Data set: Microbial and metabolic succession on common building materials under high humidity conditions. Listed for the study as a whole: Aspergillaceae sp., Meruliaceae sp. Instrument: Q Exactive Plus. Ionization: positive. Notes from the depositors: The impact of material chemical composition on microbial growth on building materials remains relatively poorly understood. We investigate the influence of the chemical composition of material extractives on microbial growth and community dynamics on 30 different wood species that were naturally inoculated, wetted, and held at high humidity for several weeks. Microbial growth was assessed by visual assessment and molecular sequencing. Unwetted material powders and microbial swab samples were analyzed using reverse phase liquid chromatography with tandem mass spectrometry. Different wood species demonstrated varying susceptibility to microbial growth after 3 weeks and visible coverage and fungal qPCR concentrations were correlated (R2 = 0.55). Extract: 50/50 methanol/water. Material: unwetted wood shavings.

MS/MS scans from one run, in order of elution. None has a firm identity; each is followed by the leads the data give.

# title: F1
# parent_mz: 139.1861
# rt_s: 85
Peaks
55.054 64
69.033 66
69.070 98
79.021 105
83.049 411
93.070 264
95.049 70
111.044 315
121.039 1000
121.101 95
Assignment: No confident match or formula.

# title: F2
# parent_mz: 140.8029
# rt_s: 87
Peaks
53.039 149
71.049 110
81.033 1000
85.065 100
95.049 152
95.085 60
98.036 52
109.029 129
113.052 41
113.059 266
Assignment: No confident match or formula.

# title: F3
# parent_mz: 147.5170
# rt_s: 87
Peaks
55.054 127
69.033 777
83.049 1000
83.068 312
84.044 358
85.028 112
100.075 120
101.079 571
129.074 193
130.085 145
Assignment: No annotation.
